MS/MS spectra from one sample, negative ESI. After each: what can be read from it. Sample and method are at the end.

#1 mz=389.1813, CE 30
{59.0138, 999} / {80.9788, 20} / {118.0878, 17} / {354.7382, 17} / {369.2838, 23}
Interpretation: Tentative composition C18H29O9-. Confidence 0.72. The spectrum may be mixed. Retention 1108 s.
Annotated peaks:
  m/z 59.0138 C2H3O2-

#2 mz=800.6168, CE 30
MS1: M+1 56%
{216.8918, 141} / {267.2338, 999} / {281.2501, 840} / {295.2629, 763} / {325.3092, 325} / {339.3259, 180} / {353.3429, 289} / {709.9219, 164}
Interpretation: C45H87NO8P-; most likely C45H88NO8P as [M-H]-. No structure assigned. Retention 1108 s.

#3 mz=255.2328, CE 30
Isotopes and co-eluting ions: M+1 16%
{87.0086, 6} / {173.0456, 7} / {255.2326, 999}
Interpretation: Tentative composition C16H31O2-. This scan alone may not settle the call. Retention 1107 s.

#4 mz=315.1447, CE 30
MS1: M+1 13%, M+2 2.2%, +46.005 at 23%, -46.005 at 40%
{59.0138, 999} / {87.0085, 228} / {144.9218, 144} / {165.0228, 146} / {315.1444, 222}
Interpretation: Ion formula C15H23O7-; adduct and structure open. This scan alone may not settle the call. Confidence 0.92. Retention 1108 s.
Annotated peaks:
  m/z 315.1444 precursor
  m/z 87.0085 C3H3O3-
  m/z 59.0138 C2H3O2-

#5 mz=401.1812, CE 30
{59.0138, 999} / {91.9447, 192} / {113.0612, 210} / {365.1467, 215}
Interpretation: Tentative composition C19H29O9-. Confidence 0.84. The spectrum may be mixed. Retention 1106 s.
Annotated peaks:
  m/z 113.0612 C6H9O2-
  m/z 59.0138 C2H3O2-

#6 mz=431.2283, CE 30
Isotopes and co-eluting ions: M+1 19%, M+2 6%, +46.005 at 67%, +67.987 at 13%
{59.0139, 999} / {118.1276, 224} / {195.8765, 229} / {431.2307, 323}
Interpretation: Ion formula C21H35O9-; adduct and structure open. This scan alone may not settle the call. Confidence 0.95. Retention 1108 s.
Annotated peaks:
  m/z 431.2307 precursor
  m/z 59.0139 C2H3O2-

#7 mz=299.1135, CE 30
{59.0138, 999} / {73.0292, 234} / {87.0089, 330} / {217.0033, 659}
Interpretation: Tentative composition C14H19O7-. This scan alone may not settle the call. Confidence 0.77. The spectrum may be mixed. Retention 1108 s.
Annotated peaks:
  m/z 87.0089 C3H3O3-
  m/z 73.0292 C3H5O2-
  m/z 59.0138 C2H3O2-

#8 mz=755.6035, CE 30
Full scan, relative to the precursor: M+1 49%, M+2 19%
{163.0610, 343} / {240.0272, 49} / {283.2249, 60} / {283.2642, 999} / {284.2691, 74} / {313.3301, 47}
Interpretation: Tentative composition C44H83O9-. This scan alone may not settle the call. Confidence 0.70. Retention 1109 s.
Annotated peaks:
  m/z 283.2642 C18H35O2-
  m/z 163.0610 C6H11O5-

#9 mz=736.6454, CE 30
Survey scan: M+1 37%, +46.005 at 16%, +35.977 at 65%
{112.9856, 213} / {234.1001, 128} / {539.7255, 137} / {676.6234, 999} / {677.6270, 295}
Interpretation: Tentatively the lipid Cer 43:2;O3 (C43H83NO4, [M+CH3COO]-). Confidence 0.64. Retention 1107 s.
Annotated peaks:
  m/z 676.6234 C43H82NO4- loss of C2H4O2

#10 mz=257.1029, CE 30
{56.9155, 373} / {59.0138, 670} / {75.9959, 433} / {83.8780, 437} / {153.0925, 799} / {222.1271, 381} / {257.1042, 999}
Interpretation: Ion formula C12H17O6-; adduct and structure open. This scan alone may not settle the call. Confidence 0.96. The spectrum may be mixed. Retention 1107 s.
Annotated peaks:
  m/z 257.1042 precursor
  m/z 153.0925 C9H13O2-
  m/z 59.0138 C2H3O2-

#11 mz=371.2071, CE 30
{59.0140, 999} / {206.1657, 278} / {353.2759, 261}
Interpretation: Tentative composition C19H31O7-. Confidence 0.85. The spectrum may be mixed. Retention 1108 s.
Annotated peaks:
  m/z 59.0140 C2H3O2-

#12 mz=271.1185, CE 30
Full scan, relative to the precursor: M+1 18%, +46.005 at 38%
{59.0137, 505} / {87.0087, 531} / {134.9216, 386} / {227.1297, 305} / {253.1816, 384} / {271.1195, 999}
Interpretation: Tentative composition C13H19O6-. Confidence 0.55. Retention 1107 s.
Annotated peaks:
  m/z 271.1195 precursor
  m/z 227.1297 C12H19O4- loss of CO2
  m/z 87.0087 C3H3O3-
  m/z 59.0137 C2H3O2-

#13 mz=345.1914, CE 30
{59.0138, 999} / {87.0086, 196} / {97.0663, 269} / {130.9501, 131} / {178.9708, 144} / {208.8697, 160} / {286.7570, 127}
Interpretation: Tentative composition C17H29O7-. Confidence 0.88. The spectrum may be mixed. Retention 1108 s.
Annotated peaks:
  m/z 97.0663 C6H9O-
  m/z 87.0086 C3H3O3-
  m/z 59.0138 C2H3O2-

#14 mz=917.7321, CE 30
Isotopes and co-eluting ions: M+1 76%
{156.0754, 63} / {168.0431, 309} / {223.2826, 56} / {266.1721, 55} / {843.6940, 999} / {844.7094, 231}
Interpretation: Tentatively the lipid SM 44:1;O3 (C49H99N2O7P, [M+CH3COO]-). Confidence 0.65. Retention 1108 s.
Annotated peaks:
  m/z 843.6940 C48H96N2O7P- loss of C3H6O2
  m/z 168.0431 C4H11NO4P-

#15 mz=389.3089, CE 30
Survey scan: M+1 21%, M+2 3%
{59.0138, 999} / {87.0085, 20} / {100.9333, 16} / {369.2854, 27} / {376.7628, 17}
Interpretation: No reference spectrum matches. Ranked ion formulas (unconfirmed): C22H45O3S- (73% of fragment height). The first would be C22H46O3S as [M-H]-. Retention 1109 s.

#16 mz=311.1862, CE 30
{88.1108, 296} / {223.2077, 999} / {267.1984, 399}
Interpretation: Tentative composition C17H27O5-. The spectrum may be mixed. Retention 1108 s.

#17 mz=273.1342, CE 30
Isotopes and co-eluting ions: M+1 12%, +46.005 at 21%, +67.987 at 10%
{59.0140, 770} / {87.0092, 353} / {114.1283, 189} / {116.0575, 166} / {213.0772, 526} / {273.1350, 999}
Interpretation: Tentative composition C13H21O6-. Confidence 0.83. Retention 1107 s.
Annotated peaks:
  m/z 273.1350 precursor
  m/z 213.0772 C10H13O5- loss of C3H8O
  m/z 87.0092 C3H3O3-
  m/z 59.0140 C2H3O2-

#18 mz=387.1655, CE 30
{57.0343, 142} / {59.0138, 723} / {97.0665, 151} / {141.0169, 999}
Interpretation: Tentative composition C18H27O9-. This scan alone may not settle the call. Confidence 0.89. The spectrum may be mixed. Retention 1107 s.
Annotated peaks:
  m/z 97.0665 C6H9O-
  m/z 59.0138 C2H3O2-
  m/z 57.0343 C3H5O-

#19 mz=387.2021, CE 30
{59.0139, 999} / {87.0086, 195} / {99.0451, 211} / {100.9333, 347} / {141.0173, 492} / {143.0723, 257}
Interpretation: Tentative composition C19H31O8-. This scan alone may not settle the call. Confidence 0.83. The spectrum may be mixed. Retention 1108 s.
Annotated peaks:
  m/z 99.0451 C5H7O2-
  m/z 87.0086 C3H3O3-
  m/z 59.0139 C2H3O2-

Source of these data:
Organism or sample type: Caenorhabditis elegans
Mass spectrometer: Thermo Orbitrap ID-X Tribrid
Run details: method: negative mode lipidomics, C18; time: day 1 adult; genotype: wild type; medium: NGM plates with OP50, 51 mM NaCl; material: whole worms (day 1 adults); sample source: C.Elegans tissue
Study: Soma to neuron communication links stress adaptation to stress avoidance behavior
